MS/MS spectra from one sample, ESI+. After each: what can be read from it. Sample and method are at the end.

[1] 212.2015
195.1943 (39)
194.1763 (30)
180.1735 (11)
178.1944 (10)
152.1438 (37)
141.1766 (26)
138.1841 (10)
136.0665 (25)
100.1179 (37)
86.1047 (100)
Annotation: Tentative composition C13H26NO+. Some main peaks are unassigned, so the spectrum may be mixed. Eluted at 1578 s.

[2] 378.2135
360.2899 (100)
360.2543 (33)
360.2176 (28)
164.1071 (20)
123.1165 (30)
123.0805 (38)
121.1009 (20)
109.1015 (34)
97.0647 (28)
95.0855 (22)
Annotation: Low-mass fragments fit 123.1165 C9H15+, 121.1009 C9H13+, 109.1015 C8H13+, 95.0855 C7H11+. No confident formula. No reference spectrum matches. Eluted at 1582 s.

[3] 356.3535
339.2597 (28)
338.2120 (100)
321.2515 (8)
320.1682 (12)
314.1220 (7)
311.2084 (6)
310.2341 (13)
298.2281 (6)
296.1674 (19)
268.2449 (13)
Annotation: Tentative composition C22H46NO2+. Some main peaks are unassigned, so the spectrum may be mixed. Eluted at 1583 s.

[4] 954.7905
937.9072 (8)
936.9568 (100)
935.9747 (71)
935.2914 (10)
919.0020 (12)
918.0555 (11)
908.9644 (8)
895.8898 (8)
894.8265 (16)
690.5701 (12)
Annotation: Tentative composition C56H109NO8P+. Another ion of the same compound would help confirm this. Some main peaks are unassigned, so the spectrum may be mixed. Eluted at 1587 s.

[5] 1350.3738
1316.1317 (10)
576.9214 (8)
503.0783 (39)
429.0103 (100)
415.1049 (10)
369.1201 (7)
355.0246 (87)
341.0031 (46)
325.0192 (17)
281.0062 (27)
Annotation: Reads as siloxane background ion. A better scan would help confirm this. Eluted at 1590 s.

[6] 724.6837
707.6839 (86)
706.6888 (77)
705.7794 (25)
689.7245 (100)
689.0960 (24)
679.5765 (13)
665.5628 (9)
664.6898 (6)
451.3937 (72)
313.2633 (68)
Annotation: Tentative composition C45H90NO5+. Eluted at 1594 s.

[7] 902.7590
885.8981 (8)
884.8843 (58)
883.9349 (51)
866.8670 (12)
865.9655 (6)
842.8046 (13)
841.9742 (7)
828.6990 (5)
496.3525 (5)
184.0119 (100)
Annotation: Tentative composition C52H105NO8P+. A better scan would help confirm this. Eluted at 1597 s.

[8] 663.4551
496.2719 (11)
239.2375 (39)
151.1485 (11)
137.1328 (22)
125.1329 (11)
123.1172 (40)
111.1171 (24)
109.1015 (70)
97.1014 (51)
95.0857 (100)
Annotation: Likely Tris(2,4-di-tert-butylphenyl)phosphate, CC(C)(C)c1ccc(OP(=O)(Oc2ccc(C(C)(C)C)cc2C(C)(C)C)Oc2ccc(C(C)(C)C)cc2C(C)(C)C)c(C(C)(C)C)c1 (C42H63O4P, [M+H]+). A better scan would help confirm this. Eluted at 1598 s.
Annotated peaks: 239.2375 C16H31O+ | 151.1485 C11H19+ | 137.1328 C10H17+ | 125.1329 C9H17+ | 123.1172 C9H15+ | 111.1171 C8H15+ | 109.1015 C8H13+ | 97.1014 C7H13+ | 95.0857 C7H11+
Structure candidates for C42H63O4P [M+H]+, most likely first: Tris(2,4-di-tert-butylphenyl)phosphate, CC(C)(C)c1ccc(OP(=O)(Oc2ccc(C(C)(C)C)cc2C(C)(C)C)Oc2ccc(C(C)(C)C)cc2C(C)(C)C)c(C(C)(C)C)c1 0.71 | something else 0.29

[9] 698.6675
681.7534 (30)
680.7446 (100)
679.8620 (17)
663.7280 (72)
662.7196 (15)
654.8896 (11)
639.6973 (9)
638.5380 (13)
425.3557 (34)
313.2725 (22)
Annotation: Tentative composition C43H88NO5+. Eluted at 1599 s.

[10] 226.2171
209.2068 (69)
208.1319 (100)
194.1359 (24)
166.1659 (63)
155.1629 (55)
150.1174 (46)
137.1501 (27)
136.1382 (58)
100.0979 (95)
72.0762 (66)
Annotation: Tentative composition C14H28NO+. A better scan would help confirm this. Some main peaks are unassigned, so the spectrum may be mixed. Eluted at 1599 s.

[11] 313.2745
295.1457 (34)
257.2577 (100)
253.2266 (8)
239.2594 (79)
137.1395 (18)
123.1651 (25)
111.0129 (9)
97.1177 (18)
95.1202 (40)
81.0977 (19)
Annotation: The ion is C19H37O3+. A better scan would help confirm this. Some main peaks are unassigned, so the spectrum may be mixed. Eluted at 1599 s.

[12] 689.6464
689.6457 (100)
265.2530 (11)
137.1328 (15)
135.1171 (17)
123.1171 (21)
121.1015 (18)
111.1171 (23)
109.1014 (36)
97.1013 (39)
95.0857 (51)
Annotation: Tentative composition C45H85O4+. Eluted at 1602 s.
Annotated peaks: 689.6457 precursor | 265.2530 C18H33O+ | 137.1328 C10H17+ | 135.1171 C10H15+ | 123.1171 C9H15+ | 121.1015 C9H13+ | 111.1171 C8H15+ | 109.1014 C8H13+ | 97.1013 C7H13+ | 95.0857 C7H11+

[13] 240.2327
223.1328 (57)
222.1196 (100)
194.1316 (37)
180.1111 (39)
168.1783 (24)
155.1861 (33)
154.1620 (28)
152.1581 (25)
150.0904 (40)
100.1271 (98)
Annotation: Tentative composition C15H30NO+. A better scan would help confirm this. Some main peaks are unassigned, so the spectrum may be mixed. Eluted at 1604 s.

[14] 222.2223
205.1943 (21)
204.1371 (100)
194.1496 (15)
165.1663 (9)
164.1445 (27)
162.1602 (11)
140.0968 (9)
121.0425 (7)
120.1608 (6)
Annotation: Tentative composition C15H28N+. Some main peaks are unassigned, so the spectrum may be mixed. Eluted at 1612 s.

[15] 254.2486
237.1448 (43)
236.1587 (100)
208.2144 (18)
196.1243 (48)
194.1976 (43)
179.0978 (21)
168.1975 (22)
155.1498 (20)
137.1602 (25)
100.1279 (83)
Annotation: Tentative composition C16H32NO+. Some main peaks are unassigned, so the spectrum may be mixed. Eluted at 1615 s.

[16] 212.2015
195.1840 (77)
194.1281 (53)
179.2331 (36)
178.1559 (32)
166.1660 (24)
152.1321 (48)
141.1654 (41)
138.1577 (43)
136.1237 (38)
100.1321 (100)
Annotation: Tentative composition C13H26NO+. Some main peaks are unassigned, so the spectrum may be mixed. Eluted at 1617 s.

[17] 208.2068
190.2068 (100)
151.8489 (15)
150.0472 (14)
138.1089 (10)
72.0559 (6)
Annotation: Tentative composition C14H26N+. A better scan would help confirm this. Some main peaks are unassigned, so the spectrum may be mixed. Eluted at 1626 s.

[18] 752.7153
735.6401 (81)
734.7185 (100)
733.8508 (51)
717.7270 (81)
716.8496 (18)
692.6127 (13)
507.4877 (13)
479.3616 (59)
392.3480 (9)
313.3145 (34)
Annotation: Tentative composition C47H94NO5+. A better scan would help confirm this. Some main peaks are unassigned, so the spectrum may be mixed. Eluted at 1629 s.

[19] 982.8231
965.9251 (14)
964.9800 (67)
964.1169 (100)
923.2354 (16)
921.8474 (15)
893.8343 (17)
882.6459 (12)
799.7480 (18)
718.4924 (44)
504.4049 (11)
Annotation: The ion is C58H113NO8P+. Another ion of the same compound would help confirm this. Eluted at 1630 s.

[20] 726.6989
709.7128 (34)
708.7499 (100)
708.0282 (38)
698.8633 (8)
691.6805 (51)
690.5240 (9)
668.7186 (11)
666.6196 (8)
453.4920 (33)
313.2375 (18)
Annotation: The ion is C45H92NO5+. A better scan would help confirm this. Eluted at 1633 s.

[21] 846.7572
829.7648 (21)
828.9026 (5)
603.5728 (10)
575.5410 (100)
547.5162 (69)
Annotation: Tentative composition C53H100NO6+. Eluted at 1637 s.
Annotated peaks: 603.5728 C40H75O3+ | 575.5410 C38H71O3+

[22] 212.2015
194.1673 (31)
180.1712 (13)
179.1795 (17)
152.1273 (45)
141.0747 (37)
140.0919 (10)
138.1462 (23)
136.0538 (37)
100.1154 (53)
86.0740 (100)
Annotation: Tentative composition C13H26NO+. Some main peaks are unassigned, so the spectrum may be mixed. Eluted at 1637 s.

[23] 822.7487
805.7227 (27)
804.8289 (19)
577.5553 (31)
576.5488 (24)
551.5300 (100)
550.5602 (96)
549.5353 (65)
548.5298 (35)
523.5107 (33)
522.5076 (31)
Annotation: Tentative composition C51H98NO6+. What was isolated is the M+2 isotope of that ion. Eluted at 1641 s.

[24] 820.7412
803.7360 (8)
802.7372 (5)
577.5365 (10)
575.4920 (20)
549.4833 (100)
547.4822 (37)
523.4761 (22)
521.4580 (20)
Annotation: The ion is C51H98NO6+. A better scan would help confirm this. Eluted at 1644 s.

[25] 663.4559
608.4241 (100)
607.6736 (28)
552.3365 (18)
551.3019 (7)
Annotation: The ion is C42H64O4P+. A better scan would help confirm this. Eluted at 1658 s.

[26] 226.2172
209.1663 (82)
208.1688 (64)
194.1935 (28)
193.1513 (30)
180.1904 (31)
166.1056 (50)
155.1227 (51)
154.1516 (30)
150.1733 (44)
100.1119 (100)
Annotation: Tentative composition C14H28NO+. Some main peaks are unassigned, so the spectrum may be mixed. Eluted at 1658 s.

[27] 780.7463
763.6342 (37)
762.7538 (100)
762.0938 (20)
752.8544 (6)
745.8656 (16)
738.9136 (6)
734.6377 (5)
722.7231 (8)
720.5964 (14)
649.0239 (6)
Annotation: Tentative composition C49H98NO5+. A better scan would help confirm this. Eluted at 1659 s.

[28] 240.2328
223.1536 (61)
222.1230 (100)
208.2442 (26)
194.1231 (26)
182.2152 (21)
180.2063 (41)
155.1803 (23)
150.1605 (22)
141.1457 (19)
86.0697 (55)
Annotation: Tentative composition C15H30NO+. Some main peaks are unassigned, so the spectrum may be mixed. Eluted at 1660 s.

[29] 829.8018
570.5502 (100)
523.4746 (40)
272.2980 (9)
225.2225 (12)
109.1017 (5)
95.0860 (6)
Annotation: Low-mass fragments fit 109.1017 C8H13+, 95.0860 C7H11+. No confident formula. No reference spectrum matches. Eluted at 1661 s.

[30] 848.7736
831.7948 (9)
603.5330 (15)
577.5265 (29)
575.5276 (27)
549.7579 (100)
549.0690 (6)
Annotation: Tentative composition C53H102NO6+. Some main peaks are unassigned, so the spectrum may be mixed. Eluted at 1662 s.

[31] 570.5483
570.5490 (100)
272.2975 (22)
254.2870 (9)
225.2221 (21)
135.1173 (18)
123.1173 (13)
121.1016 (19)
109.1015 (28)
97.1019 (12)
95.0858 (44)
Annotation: Low-mass fragments fit 135.1173 C10H15+, 123.1173 C9H15+, 121.1016 C9H13+, 109.1015 C8H13+, 97.1019 C7H13+, 95.0858 C7H11+. No confident formula. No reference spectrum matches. Eluted at 1664 s.

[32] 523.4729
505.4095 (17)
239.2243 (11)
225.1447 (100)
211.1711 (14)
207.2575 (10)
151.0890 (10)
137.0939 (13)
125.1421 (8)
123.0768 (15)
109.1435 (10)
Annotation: The ion is C33H63O4+. A better scan would help confirm this. Some main peaks are unassigned, so the spectrum may be mixed. Eluted at 1665 s.

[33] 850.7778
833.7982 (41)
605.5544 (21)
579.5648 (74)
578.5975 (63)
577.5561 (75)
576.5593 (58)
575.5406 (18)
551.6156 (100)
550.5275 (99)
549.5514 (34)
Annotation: Tentative composition C53H102NO6+. What was isolated is the M+2 isotope of that ion. Eluted at 1665 s.

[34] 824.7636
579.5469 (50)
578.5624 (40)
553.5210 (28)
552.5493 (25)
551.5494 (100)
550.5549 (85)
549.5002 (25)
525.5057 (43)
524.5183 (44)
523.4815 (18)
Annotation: Tentative composition C51H100NO6+. What was isolated is the M+2 isotope of that ion. Eluted at 1666 s.

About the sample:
Sample origin: Homo sapiens
Mass spectrometer: LTQ Orbitrap Velos
Time: 24 h
Strain: HEK293T-ACE2
Material: cells
Treatment: mock infection
Title: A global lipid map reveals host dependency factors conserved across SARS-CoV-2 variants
